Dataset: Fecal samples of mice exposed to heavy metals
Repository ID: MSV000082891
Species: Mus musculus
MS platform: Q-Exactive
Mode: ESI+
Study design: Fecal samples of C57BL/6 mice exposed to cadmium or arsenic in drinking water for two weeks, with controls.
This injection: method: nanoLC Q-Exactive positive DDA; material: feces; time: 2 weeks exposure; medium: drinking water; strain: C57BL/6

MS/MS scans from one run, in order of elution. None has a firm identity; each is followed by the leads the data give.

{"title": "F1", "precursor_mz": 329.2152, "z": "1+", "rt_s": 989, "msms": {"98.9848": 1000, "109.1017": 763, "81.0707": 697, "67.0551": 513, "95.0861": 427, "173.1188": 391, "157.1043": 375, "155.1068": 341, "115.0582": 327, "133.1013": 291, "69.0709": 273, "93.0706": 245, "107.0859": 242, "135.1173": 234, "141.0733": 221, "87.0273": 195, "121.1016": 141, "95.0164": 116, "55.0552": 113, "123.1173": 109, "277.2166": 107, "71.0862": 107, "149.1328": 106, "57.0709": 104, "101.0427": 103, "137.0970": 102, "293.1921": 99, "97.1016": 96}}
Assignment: By mass alone: 173.1188 C9H17O3+, 149.1328 C11H17+, 137.0970 C9H13O+, 135.1173 C10H15+, 123.1173 C9H15+, 121.1016 C9H13+, 109.1017 C8H13+, 107.0859 C8H11+, 97.1016 C7H13+, 95.0861 C7H11+, 93.0706 C7H9+, 81.0707 C6H9+, 71.0862 C5H11+, 69.0709 C5H9+, 67.0551 C5H7+, 57.0709 C4H9+, 55.0552 C4H7+. No formula scored well. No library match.

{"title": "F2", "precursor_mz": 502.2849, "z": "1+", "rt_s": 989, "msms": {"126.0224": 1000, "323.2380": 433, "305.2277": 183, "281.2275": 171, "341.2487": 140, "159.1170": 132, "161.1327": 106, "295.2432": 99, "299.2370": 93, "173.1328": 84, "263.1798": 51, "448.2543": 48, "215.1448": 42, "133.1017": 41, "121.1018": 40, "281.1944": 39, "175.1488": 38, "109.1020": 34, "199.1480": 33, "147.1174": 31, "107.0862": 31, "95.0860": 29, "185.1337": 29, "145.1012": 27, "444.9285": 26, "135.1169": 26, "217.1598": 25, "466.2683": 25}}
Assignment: Ion C25H44NO7S+, likely [M+H]+ of C25H43NO7S; structure open. Class: Steroids and steroid derivatives. (p = 0.97).
Chance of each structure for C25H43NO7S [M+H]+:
  CC(CC(=O)NCCS(=O)(=O)O)C1CCC2C3C(O)C(O)C4CC(O)CCC4(C)C3CCC12C (in silico) 0.12
  other 0.88
Peaks:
  448.2543 = C25H38NO4S+ loss of 3 H2O
  341.2487 = C23H33O2+
  323.2380 = C23H31O+
  305.2277 = C23H29+
  299.2370 = C21H31O+
  295.2432 = C22H31+
  263.1798 = C20H23+
  215.1448 = C15H19O+
  173.1328 = C13H17+
  161.1327 = C12H17+
  159.1170 = C12H15+
  133.1017 = C10H13+
  126.0224 = C2H8NO3S+
  121.1018 = C9H13+

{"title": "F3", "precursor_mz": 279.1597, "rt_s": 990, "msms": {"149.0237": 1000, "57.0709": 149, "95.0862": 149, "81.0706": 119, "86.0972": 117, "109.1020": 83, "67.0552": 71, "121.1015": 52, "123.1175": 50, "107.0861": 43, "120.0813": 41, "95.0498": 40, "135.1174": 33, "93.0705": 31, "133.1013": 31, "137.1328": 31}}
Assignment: By mass alone: 121.1015 C9H13+, 109.1020 C8H13+, 95.0862 C7H11+, 86.0972 C5H12N+, 81.0706 C6H9+, 67.0552 C5H7+, 57.0709 C4H9+. No formula scored well. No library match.

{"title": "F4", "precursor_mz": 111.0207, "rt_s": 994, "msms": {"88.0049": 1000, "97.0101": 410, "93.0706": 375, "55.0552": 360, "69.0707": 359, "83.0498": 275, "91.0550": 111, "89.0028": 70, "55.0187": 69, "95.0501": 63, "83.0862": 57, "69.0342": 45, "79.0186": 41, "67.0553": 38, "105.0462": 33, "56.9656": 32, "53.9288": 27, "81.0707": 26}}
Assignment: By mass alone: 55.0187 C3H3O+. No formula scored well. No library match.

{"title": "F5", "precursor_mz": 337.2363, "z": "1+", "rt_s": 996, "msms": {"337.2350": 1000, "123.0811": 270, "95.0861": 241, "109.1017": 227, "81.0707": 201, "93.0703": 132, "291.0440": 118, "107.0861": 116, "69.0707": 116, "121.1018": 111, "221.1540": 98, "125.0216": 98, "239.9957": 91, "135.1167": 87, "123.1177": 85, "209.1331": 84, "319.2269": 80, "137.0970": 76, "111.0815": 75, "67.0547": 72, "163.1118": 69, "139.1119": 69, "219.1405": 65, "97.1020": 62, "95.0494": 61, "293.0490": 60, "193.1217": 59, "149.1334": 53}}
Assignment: Ion C18H34NaO4+, likely [M+Na]+ of C18H34O4; structure open. Another ion of the same compound would help confirm this. (p = 0.87).
Peaks:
  337.2350 = C18H34NaO4+ precursor
  319.2269 = C18H32NaO3+ loss of H2O
  193.1217 = C10H18NaO2+
  163.1118 = C11H15O+
  149.1334 = C11H17+
  139.1119 = C9H15O+
  137.0970 = C9H13O+
  135.1167 = C10H15+
  125.0216 = C4H6NaO3+
  123.1177 = C9H15+
  123.0811 = C8H11O+
  121.1018 = C9H13+
  111.0815 = C7H11O+
  109.1017 = C8H13+
  107.0861 = C8H11+
  97.1020 = C7H13+
  95.0861 = C7H11+
  95.0494 = C6H7O+
  93.0703 = C7H9+
  81.0707 = C6H9+
  69.0707 = C5H9+
  67.0547 = C5H7+

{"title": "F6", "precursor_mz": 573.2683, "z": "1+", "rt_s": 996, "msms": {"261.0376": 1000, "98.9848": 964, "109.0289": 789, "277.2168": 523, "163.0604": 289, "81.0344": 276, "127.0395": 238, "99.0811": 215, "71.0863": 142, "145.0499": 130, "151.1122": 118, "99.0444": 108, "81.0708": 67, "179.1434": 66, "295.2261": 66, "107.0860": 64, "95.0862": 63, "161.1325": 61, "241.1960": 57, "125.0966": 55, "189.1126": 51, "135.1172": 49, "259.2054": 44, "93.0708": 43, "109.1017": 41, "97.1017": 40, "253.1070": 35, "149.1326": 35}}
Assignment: By mass alone: 161.1325 C12H17+, 127.0395 C6H7O3+, 125.0966 C8H13O+, 109.0289 C6H5O2+, 107.0860 C8H11+, 99.0811 C6H11O+, 99.0444 C5H7O2+, 95.0862 C7H11+, 81.0708 C6H9+, 81.0344 C5H5O+, 71.0863 C5H11+. Ranked ion formulas (unconfirmed): C24H46O13P+ (score 0.29, explains 97%); C29H42NaO10+ (score 0.09, explains 100%). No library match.

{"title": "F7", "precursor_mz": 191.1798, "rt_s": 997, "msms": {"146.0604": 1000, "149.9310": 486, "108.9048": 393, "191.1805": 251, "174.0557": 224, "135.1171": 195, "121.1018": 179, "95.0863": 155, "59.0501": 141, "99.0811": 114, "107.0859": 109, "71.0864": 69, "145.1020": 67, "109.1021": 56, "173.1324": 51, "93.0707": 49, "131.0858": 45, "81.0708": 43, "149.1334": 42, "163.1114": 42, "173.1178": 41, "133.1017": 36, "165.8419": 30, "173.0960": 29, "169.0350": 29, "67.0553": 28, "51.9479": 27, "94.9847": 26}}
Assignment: Best ion formula, uncertain: C14H23+. Much of the strong signal is not assigned to this ion.

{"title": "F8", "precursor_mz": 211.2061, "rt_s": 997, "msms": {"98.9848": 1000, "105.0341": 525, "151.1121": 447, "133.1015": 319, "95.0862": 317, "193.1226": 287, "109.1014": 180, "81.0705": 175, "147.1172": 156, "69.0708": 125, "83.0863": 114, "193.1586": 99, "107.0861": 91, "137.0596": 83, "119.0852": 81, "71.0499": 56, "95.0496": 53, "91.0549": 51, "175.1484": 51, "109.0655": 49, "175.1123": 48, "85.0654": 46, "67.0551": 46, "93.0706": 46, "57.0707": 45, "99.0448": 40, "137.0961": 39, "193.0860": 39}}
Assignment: Ion C14H27O+, likely [M+H]+ of C14H26O; structure open. Much of the strong signal is not assigned to this ion.

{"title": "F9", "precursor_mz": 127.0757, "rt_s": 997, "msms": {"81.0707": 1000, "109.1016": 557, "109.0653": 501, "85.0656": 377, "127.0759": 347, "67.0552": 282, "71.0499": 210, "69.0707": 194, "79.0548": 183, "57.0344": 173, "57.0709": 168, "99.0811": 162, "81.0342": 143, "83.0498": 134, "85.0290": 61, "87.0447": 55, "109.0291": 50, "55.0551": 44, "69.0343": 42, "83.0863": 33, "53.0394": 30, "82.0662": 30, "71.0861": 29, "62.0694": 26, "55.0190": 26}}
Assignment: Ion C7H11O2+, likely [M+H]+ of C7H10O2; structure open. (p = 0.87).
Peaks:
  127.0759 = C7H11O2+ precursor
  109.0653 = C7H9O+ loss of H2O
  99.0811 = C6H11O+ loss of CO
  87.0447 = C4H7O2+ loss of C3H4
  85.0656 = C5H9O+ loss of C2H2O
  85.0290 = C4H5O2+ loss of C3H6
  83.0498 = C5H7O+ loss of C2H4O
  81.0707 = C6H9+ loss of CH2O2
  81.0342 = C5H5O+ loss of C2H6O
  79.0548 = C6H7+ loss of CH4O2
  71.0499 = C4H7O+ loss of C3H4O
  69.0707 = C5H9+ loss of C2H2O2
  69.0343 = C4H5O+ loss of C3H6O
  67.0552 = C5H7+ loss of C2H4O2
  57.0709 = C4H9+ loss of C3H2O2
  57.0344 = C3H5O+ loss of C4H6O
  55.0551 = C4H7+ loss of C3H4O2

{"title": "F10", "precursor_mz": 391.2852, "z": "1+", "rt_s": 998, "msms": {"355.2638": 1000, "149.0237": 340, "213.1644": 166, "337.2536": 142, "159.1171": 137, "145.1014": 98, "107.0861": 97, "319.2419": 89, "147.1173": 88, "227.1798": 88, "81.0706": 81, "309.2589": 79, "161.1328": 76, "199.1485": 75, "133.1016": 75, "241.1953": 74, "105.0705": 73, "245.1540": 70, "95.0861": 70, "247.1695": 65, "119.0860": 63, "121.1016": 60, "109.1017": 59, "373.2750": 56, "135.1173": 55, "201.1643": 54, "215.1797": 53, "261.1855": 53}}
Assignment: Likely 12-Ketolithocholic acid, CC(CCC(=O)O)C1CCC2C3CCC4CC(O)CCC4(C)C3CC(=O)C12C or a close isomer (C24H38O4, [M+H]+). Class: Steroids and steroid derivatives. (p = 0.73).
Chance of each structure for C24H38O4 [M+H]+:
  12-Ketolithocholic acid, CC(CCC(=O)O)C1CCC2C3CCC4CC(O)CCC4(C)C3CC(=O)C12C 0.28
  3beta-Hydroxy-11-oxo-5beta-cholan-24-oic Acid, CC(CCC(=O)O)C1CCC2C3CCC4CC(O)CCC4(C)C3C(=O)CC12C 0.12
  3alpha,7beta-Dihydroxy-5beta-chol-22-en-24-oic Acid, CC(C=CC(=O)O)C1CCC2C3C(O)CC4CC(O)CCC4(C)C3CCC12C 0.06
  7beta-Hydroxy-12-oxo-5beta-cholan-24-oic Acid, CC(CCC(=O)O)C1CCC2C3C(O)CC4CCCCC4(C)C3CC(=O)C12C 0.05
  other 0.49
Peaks:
  373.2750 = C24H37O3+ loss of H2O
  355.2638 = C24H35O2+ loss of 2 H2O
  337.2536 = C24H33O+ loss of 3 H2O
  309.2589 = C23H33+ loss of CH6O4
  261.1855 = C17H25O2+
  247.1695 = C16H23O2+
  245.1540 = C16H21O2+
  241.1953 = C18H25+
  227.1798 = C17H23+
  215.1797 = C16H23+
  213.1644 = C16H21+
  201.1643 = C15H21+
  199.1485 = C15H19+
  161.1328 = C12H17+
  159.1171 = C12H15+
  149.0237 = C8H5O3+
  147.1173 = C11H15+
  145.1014 = C11H13+
  135.1173 = C10H15+
  133.1016 = C10H13+
  121.1016 = C9H13+
  119.0860 = C9H11+
  109.1017 = C8H13+
  107.0861 = C8H11+
  105.0705 = C8H9+
  95.0861 = C7H11+
  81.0706 = C6H9+

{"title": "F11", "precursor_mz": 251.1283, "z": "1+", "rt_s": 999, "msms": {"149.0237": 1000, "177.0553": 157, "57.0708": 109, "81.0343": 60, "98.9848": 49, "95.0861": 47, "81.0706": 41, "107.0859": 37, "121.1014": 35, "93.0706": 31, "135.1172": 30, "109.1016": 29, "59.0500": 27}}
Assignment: Ion C14H19O4+, likely [M+H]+ of C14H18O4; structure open. Class: Benzene and substituted derivatives. (p = 0.99).
Chance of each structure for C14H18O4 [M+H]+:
  2-O-butyl 1-O-ethyl benzene-1,2-dicarboxylate, CCCCOC(=O)c1ccccc1C(=O)OCC 0.07
  1-O-ethyl 2-O-(2-methylpropyl) benzene-1,2-dicarboxylate, CCOC(=O)c1ccccc1C(=O)OCC(C)C 0.04
  other 0.89
Peaks:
  177.0553 = C10H9O3+ loss of C4H10O
  149.0237 = C8H5O3+
  95.0861 = C7H11+
  81.0706 = C6H9+
  81.0343 = C5H5O+
  57.0708 = C4H9+

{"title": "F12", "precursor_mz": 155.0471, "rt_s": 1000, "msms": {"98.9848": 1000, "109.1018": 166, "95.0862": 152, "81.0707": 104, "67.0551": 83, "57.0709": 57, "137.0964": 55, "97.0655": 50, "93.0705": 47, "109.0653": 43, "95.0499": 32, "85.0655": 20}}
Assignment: Precursor loses C4H8 to 98.9848. By mass alone: 67.0551 C5H7+, 57.0709 C4H9+. Ranked ion formulas (unconfirmed): C4H12O4P+ (score 0.38, explains 32%). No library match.

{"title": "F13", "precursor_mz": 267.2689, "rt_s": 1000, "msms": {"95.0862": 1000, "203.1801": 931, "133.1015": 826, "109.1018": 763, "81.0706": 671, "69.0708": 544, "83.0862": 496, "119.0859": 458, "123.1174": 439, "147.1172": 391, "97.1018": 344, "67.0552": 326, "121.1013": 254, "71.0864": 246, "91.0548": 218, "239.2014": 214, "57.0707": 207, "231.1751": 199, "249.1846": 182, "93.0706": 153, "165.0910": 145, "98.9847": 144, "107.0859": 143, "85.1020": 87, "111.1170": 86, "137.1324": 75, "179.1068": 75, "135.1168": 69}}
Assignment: Ion C18H35O+, likely [M+H]+ of C18H34O; structure open. Class: Fatty Acyls. (p = 0.84).
Peaks:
  137.1324 = C10H17+
  135.1168 = C10H15+
  123.1174 = C9H15+
  121.1013 = C9H13+
  111.1170 = C8H15+
  109.1018 = C8H13+
  107.0859 = C8H11+
  97.1018 = C7H13+
  95.0862 = C7H11+
  93.0706 = C7H9+
  85.1020 = C6H13+
  83.0862 = C6H11+
  81.0706 = C6H9+
  71.0864 = C5H11+
  69.0708 = C5H9+
  67.0552 = C5H7+
  57.0707 = C4H9+

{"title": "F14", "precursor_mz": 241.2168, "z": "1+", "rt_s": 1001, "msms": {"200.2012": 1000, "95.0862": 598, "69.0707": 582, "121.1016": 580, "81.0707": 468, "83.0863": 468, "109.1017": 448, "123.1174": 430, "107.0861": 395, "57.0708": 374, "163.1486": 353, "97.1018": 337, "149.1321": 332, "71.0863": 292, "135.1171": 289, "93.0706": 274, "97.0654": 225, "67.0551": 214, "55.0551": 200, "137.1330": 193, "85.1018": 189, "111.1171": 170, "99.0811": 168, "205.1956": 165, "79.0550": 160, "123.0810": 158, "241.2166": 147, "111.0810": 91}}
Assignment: Ion C15H29O2+, likely [M+H]+ of C15H28O2; structure open. (p = 0.88).
Peaks:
  241.2166 = C15H29O2+ precursor
  205.1956 = C15H25+ loss of 2 H2O
  163.1486 = C12H19+ loss of C3H10O2
  137.1330 = C10H17+
  123.1174 = C9H15+
  123.0810 = C8H11O+
  121.1016 = C9H13+
  111.1171 = C8H15+
  111.0810 = C7H11O+
  109.1017 = C8H13+
  107.0861 = C8H11+
  99.0811 = C6H11O+
  97.1018 = C7H13+
  97.0654 = C6H9O+
  95.0862 = C7H11+
  93.0706 = C7H9+
  85.1018 = C6H13+
  83.0863 = C6H11+
  81.0707 = C6H9+
  79.0550 = C6H7+
  71.0863 = C5H11+
  69.0707 = C5H9+
  67.0551 = C5H7+
  57.0708 = C4H9+
  55.0551 = C4H7+

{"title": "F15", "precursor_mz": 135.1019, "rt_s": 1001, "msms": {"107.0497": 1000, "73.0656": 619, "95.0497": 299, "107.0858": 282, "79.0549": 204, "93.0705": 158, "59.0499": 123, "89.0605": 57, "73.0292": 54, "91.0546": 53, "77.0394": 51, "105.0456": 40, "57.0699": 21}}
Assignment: Ion formula C6H15O3+; adduct and structure open.

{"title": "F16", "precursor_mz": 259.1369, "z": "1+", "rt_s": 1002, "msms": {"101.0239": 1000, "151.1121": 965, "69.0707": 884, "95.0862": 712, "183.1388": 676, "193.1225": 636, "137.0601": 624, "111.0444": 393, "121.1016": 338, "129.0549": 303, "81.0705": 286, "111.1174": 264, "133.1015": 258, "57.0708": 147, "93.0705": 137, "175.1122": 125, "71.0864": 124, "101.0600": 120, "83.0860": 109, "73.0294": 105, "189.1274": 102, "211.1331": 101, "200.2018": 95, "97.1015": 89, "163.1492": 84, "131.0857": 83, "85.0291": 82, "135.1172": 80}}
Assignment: Precursor loses CH4S to 211.1331. Ranked ion formulas (unconfirmed): C13H23O3S+ (score 0.88, explains 100%). Assuming C13H23O3S+: assigned ions: 211.1331 C12H19O3+, 193.1225 C12H17O2+, 189.1274 C13H17O+, 183.1388 C11H19O2+, 175.1122 C12H15O+, 163.1492 C12H19+, 151.1121 C10H15O+, 137.0601 C8H9O2+, 135.1172 C10H15+, 133.1015 C10H13+, 131.0857 C10H11+, 129.0549 C6H9O3+, 121.1016 C9H13+, 111.1174 C8H15+, 111.0444 C6H7O2+, 101.0600 C5H9O2+, 101.0239 C4H5O3+, 97.1015 C7H13+, 95.0862 C7H11+, 93.0705 C7H9+, 85.0291 C4H5O2+, 83.0860 C6H11+, 81.0705 C6H9+, 73.0294 C3H5O2+, 71.0864 C5H11+, 69.0707 C5H9+, 57.0708 C4H9+. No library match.

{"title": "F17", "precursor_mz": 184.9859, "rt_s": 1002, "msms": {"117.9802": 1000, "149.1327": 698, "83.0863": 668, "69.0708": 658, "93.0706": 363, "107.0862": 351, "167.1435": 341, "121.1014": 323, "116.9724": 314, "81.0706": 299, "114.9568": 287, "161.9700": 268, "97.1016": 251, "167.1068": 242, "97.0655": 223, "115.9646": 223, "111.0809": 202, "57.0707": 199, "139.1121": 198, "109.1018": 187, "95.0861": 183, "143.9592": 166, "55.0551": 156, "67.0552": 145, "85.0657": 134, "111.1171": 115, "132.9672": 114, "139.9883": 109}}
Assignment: No formula scored well. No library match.

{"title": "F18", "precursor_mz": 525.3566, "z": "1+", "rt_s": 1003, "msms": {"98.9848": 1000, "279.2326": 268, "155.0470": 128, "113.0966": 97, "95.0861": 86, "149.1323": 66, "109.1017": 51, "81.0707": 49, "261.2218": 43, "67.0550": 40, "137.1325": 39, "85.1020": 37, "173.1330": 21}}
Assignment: By mass alone: 113.0966 C7H13O+, 109.1017 C8H13+, 95.0861 C7H11+. Ranked ion formulas (unconfirmed): C31H50NaO5+ (score 0.09, explains 92%). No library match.

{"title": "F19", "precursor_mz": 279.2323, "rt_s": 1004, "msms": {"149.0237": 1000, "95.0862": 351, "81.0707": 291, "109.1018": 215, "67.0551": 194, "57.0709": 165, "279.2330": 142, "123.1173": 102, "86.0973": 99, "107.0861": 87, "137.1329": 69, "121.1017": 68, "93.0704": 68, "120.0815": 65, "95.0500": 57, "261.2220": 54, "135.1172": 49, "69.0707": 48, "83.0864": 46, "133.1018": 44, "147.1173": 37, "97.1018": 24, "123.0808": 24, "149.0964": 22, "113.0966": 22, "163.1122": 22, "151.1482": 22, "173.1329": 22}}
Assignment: Ion formula C18H31O2+; adduct and structure open. Class: Fatty Acyls. (p = 1.00).
Peaks:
  279.2330 = C18H31O2+ precursor
  261.2220 = C18H29O+ loss of H2O
  137.1329 = C10H17+
  135.1172 = C10H15+
  133.1018 = C10H13+
  123.1173 = C9H15+
  121.1017 = C9H13+
  109.1018 = C8H13+
  107.0861 = C8H11+
  95.0862 = C7H11+
  95.0500 = C6H7O+
  93.0704 = C7H9+
  83.0864 = C6H11+
  81.0707 = C6H9+
  69.0707 = C5H9+
  67.0551 = C5H7+
  57.0709 = C4H9+
